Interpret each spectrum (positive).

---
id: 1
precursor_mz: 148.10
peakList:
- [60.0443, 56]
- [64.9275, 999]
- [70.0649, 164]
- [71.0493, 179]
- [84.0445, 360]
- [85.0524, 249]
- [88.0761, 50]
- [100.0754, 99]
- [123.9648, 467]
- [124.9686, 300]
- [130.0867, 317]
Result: No formula scored well. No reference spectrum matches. It comes off at 7.7 min.

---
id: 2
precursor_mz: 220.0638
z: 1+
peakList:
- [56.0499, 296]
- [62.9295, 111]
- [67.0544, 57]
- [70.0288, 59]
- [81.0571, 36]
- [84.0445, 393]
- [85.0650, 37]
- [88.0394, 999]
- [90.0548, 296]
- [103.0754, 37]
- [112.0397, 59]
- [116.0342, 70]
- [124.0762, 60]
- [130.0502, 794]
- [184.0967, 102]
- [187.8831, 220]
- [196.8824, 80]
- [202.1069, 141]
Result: Low-mass fragments fit 130.0502 C5H8NO3+, 124.0762 C7H10NO+, 116.0342 C4H6NO3+, 112.0397 C5H6NO2+, 90.0548 C3H8NO2+, 88.0394 C3H6NO2+, 84.0445 C4H6NO+, 70.0288 C3H4NO+, 67.0544 C5H7+, 56.0499 C3H6N+. Often a marker: 84.0445 (glutamate or glutamine fragment); isomers are possible. No formula scored well. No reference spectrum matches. It comes off at 7.7 min.

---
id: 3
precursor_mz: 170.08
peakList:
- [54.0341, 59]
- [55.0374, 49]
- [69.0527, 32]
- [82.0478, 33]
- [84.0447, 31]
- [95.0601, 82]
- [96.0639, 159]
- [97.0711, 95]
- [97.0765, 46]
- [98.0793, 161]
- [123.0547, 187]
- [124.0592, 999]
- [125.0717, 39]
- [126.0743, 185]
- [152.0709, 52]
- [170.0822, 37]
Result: Low-mass fragments fit 152.0709 C8H10NO2+, 95.0601 C5H7N2+, 54.0341 C3H4N+. No formula scored well. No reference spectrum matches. It comes off at 7.6 min.

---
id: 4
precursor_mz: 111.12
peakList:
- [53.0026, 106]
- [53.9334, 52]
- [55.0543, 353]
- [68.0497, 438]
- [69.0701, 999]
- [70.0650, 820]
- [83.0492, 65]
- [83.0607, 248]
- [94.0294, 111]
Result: No formula scored well. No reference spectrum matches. It comes off at 7.6 min.

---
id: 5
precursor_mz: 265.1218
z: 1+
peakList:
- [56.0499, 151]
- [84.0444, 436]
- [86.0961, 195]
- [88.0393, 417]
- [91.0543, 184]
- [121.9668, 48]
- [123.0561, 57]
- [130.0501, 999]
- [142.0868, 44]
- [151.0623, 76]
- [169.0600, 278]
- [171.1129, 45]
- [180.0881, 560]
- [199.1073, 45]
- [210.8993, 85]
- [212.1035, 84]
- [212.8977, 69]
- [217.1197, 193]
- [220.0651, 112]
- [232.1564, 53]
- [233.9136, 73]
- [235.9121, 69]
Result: Low-mass fragments fit 130.0501 C5H8NO3+, 91.0543 C7H7+, 88.0393 C3H6NO2+, 86.0961 C5H12N+, 84.0444 C4H6NO+, 56.0499 C3H6N+. Often a marker: 91.0543 (benzyl or tropylium), 86.0961 (leucine or isoleucine immonium), 84.0444 (glutamate or glutamine fragment); isomers are possible. No formula scored well. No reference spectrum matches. It comes off at 7.6 min.

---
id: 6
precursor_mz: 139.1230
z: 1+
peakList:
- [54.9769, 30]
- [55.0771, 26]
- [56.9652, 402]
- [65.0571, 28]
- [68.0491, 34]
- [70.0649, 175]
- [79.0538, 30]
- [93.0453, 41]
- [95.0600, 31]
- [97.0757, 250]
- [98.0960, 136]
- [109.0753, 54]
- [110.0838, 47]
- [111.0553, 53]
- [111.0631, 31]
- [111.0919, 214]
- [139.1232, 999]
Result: Low-mass fragments fit 111.0919 C6H11N2+, 98.0960 C6H12N+, 97.0757 C5H9N2+, 95.0600 C5H7N2+, 79.0538 C6H7+, 70.0649 C4H8N+, 68.0491 C4H6N+. Often a marker: 70.0649 (proline immonium); isomers are possible. No formula scored well. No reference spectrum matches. It comes off at 7.6 min.

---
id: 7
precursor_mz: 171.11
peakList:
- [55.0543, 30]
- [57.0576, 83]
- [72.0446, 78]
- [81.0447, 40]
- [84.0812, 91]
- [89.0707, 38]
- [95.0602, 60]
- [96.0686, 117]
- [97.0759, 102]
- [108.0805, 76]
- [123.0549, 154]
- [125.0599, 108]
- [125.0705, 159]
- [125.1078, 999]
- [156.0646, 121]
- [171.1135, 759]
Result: Low-mass fragments fit 97.0759 C5H9N2+, 95.0602 C5H7N2+. No formula scored well. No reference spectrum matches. It comes off at 7.7 min.

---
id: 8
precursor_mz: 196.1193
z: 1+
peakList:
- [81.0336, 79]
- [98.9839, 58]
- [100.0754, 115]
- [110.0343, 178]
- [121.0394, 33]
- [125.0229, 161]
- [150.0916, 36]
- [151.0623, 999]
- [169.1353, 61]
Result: Low-mass fragments fit 110.0343 C4H4N3O+. No formula scored well. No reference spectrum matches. It comes off at 7.7 min.

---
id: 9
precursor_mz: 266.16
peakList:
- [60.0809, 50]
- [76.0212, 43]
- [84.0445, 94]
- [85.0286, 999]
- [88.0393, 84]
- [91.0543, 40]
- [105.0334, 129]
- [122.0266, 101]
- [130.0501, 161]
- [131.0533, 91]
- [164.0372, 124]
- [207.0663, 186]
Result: Low-mass fragments fit 88.0393 C3H6NO2+. No formula scored well. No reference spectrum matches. It comes off at 7.6 min.

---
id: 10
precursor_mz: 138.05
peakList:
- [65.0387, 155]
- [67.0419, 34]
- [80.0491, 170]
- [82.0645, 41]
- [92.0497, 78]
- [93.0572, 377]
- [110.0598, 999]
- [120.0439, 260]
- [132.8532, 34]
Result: Low-mass fragments fit 65.0387 C5H5+. No formula scored well. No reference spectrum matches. It comes off at 7.7 min.

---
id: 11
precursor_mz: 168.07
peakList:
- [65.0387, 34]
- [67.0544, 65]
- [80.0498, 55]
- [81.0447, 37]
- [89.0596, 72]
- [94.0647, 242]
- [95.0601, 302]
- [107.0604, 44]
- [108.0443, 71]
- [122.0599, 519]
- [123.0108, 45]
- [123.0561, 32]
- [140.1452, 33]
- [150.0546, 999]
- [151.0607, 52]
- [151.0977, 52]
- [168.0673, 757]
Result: Low-mass fragments fit 95.0601 C5H7N2+, 94.0647 C6H8N+, 89.0596 C4H9O2+. No formula scored well. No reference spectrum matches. It comes off at 7.6 min.

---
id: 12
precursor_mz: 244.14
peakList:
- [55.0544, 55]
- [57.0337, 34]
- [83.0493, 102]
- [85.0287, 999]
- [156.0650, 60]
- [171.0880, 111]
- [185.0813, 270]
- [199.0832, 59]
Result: Low-mass fragments fit 171.0880 C6H11N4O2+. No formula scored well. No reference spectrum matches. It comes off at 7.6 min.

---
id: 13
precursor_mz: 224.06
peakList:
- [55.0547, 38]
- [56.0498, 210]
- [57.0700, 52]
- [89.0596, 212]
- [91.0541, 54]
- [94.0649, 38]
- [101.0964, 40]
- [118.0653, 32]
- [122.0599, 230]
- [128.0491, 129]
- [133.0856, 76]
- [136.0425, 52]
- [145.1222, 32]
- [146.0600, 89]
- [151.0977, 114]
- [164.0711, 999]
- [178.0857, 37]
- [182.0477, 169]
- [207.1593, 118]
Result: Low-mass fragments fit 128.0491 C9H6N+, 122.0599 C7H8NO+, 91.0541 C7H7+, 89.0596 C4H9O2+, 57.0700 C4H9+, 56.0498 C3H6N+. Often a marker: 89.0596 (polyethylene glycol unit); isomers are possible. No formula scored well. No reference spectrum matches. It comes off at 7.6 min.

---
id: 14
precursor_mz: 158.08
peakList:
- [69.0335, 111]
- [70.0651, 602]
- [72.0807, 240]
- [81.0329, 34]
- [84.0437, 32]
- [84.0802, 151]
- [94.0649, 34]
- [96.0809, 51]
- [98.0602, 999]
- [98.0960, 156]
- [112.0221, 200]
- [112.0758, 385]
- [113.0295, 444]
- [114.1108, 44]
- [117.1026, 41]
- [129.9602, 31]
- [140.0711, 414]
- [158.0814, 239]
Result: Low-mass fragments fit 140.0711 C7H10NO2+, 112.0758 C6H10NO+, 98.0960 C6H12N+, 98.0602 C5H8NO+, 96.0809 C6H10N+, 84.0802 C5H10N+, 72.0807 C4H10N+, 70.0651 C4H8N+, 69.0335 C4H5O+. Often a marker: 84.0802 (lysine or pipecolate immonium), 70.0651 (proline immonium); isomers are possible. No formula scored well. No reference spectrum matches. It comes off at 7.6 min.

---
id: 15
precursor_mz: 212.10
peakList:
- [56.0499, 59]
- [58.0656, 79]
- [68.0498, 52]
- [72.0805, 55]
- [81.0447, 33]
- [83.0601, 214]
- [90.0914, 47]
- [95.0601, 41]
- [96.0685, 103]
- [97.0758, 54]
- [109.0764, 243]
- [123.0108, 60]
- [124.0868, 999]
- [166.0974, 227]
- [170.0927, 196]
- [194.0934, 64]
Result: Low-mass fragments fit 170.0927 C7H12N3O2+, 97.0758 C5H9N2+, 83.0601 C4H7N2+, 72.0805 C4H10N+, 68.0498 C4H6N+, 58.0656 C3H8N+, 56.0499 C3H6N+. No formula scored well. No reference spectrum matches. It comes off at 7.7 min.

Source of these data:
Organism: Homo sapiens
MS platform: Q Exactive
Preparation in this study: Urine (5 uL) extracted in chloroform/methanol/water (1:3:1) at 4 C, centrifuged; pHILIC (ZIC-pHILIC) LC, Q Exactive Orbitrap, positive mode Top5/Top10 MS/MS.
Extract: chloroform/methanol/water (1:3:1)
Smoking: NonSmoker
Method: pHILIC, Q Exactive, positive mode MS/MS
Clinical group: resistant hypertension patients
Material: urine
Title: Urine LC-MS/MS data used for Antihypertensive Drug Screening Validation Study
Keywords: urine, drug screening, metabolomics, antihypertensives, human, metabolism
